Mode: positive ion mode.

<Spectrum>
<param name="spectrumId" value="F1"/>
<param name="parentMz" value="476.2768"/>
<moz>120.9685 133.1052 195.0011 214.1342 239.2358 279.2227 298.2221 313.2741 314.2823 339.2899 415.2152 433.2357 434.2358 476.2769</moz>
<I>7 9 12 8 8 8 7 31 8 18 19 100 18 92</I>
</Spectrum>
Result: Probably LPE 16:0, C21H44NO7P, as [M+Na]+. Retention 5.9 min.
Peaks: 120.9685: C2H2O4P+; 313.2741: C19H37O3+; 339.2899: C19H40NaO3+; 433.2357: C19H39NaO7P+; 476.2769: precursor

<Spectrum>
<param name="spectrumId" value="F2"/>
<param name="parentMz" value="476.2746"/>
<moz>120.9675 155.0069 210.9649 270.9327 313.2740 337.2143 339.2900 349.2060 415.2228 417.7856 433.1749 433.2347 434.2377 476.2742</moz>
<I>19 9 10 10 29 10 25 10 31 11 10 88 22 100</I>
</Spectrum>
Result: Probably LPE 16:0, C21H44NO7P, as [M+Na]+. Retention 5.9 min.
Peaks: 313.2740: C19H37O3+; 337.2143: C16H34O5P+; 339.2900: C19H40NaO3+; 415.2228: C19H37NaO6P+; 433.2347: C19H39NaO7P+; 476.2742: precursor

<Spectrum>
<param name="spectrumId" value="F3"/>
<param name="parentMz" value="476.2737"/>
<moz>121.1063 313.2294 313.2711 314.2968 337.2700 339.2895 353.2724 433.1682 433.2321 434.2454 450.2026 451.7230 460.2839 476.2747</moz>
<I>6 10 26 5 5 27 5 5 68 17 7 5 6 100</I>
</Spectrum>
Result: Probably LPE 16:0, C21H44NO7P, as [M+Na]+. Retention 5.9 min.
Peaks: 339.2895: C19H40NaO3+; 433.2321: C19H39NaO7P+; 476.2747: precursor

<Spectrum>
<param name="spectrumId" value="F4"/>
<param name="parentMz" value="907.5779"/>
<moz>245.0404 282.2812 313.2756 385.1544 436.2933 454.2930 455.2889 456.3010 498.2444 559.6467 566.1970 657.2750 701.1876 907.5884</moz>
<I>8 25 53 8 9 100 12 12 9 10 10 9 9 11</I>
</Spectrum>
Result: Ion formula probably C42H89N2O14P2+. This scan alone may not settle the call. Retention 5.9 min.
Peaks: 282.2812: C18H36NO+; 313.2756: C19H37O3+; 907.5884: precursor

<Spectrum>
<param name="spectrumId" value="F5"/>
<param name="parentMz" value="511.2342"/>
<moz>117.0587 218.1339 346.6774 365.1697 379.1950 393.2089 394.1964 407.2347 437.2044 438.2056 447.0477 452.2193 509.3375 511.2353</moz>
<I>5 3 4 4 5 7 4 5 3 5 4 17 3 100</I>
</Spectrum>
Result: Losses from the precursor: C5H8O4 to 379.1950. Retention 6.0 min.

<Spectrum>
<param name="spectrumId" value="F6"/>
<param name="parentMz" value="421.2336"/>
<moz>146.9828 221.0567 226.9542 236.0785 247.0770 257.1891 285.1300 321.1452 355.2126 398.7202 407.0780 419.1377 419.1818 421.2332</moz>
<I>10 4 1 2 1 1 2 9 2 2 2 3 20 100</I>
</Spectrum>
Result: Ion formula probably C18H39NaO7P+. Retention 6.0 min.

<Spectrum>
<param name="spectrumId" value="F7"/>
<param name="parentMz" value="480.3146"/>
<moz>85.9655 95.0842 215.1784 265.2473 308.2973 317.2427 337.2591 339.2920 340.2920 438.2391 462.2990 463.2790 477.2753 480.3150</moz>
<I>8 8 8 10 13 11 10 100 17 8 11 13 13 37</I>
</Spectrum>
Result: Ion formula probably C27H46NO4S+. The call may need more than this one scan. Retention 6.0 min.
Candidates for C27H45NO4S [M+H]+, with the chance of each: CSCCNC(=O)CCC(C)C1CCC2C3C(=O)CC4CC(O)CCC4(C)C3CC(O)C12C (0.39); none of these (0.61)
Peaks: 308.2973: C20H38NO+; 337.2591: C21H37OS+; 339.2920: C21H39O3+; 480.3150: precursor

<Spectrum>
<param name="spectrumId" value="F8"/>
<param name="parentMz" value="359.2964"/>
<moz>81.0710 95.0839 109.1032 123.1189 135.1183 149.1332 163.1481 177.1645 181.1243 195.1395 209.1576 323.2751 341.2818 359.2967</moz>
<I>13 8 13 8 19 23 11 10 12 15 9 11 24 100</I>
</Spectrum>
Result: Ion formula C24H39O2+; adduct and structure open. Class: Steroids and steroid derivatives. Retention 6.0 min.
Peaks: 81.0710: C6H9+; 135.1183: C10H15+; 149.1332: C11H17+; 163.1481: C12H19+; 177.1645: C13H21+; 181.1243: C11H17O2+; 195.1395: C12H19O2+; 323.2751: C24H35+; 359.2967: precursor

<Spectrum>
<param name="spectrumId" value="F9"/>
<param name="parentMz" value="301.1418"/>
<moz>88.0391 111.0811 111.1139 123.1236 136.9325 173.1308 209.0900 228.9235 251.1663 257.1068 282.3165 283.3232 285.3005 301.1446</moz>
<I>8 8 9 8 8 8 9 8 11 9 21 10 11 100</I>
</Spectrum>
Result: Ion formula probably C16H22NaO4+. This scan alone may not settle the call. Retention 6.1 min.

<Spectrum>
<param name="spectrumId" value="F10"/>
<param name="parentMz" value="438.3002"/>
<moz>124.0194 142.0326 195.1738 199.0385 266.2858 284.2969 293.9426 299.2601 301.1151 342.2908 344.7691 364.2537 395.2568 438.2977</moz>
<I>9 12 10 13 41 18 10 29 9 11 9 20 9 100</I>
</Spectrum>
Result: Ion formula C21H45NO6P+; adduct and structure open. This scan alone may not settle the call. Retention 6.1 min.

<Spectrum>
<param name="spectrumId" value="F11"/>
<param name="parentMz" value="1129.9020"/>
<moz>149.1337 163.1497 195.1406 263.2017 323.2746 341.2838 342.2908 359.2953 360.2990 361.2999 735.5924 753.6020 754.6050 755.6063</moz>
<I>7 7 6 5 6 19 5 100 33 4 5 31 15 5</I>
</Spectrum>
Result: By mass alone: 163.1497 C12H19+, 149.1337 C11H17+. Retention 6.1 min.

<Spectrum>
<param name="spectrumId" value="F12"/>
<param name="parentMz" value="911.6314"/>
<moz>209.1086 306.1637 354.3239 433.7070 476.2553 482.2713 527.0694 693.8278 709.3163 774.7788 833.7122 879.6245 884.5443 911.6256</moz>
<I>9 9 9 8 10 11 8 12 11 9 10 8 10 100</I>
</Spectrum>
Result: Ion formula probably C45H92NaO16+. Another ion of the same compound would help confirm this. Retention 6.2 min.

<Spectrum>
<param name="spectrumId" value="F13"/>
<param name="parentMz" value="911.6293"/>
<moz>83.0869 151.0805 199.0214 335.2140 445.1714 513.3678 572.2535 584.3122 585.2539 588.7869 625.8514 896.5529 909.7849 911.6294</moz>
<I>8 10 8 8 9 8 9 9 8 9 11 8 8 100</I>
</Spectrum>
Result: Ion formula C45H92NaO16+; adduct and structure open. Another ion of the same compound would help confirm this. Retention 6.2 min.

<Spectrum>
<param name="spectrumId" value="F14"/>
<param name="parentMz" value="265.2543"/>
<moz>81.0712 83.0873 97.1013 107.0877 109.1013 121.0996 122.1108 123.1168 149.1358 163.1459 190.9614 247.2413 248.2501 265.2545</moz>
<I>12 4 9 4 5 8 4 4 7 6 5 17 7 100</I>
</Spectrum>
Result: Ion formula C18H33O+; adduct and structure open. Retention 6.2 min.

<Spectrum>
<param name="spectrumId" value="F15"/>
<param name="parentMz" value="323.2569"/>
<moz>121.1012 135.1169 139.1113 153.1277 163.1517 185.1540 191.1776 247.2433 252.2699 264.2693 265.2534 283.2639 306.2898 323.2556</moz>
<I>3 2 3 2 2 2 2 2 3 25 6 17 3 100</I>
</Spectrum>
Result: Not annotated. Retention 6.2 min.

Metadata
Sample origin: Homo sapiens
Acquired on: impact
Time: day 18
Clinical group: healthy
Extract: ethanol-water (9:1)
Material: feces
Method: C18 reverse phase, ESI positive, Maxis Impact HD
Dataset: Malawi Legume Study
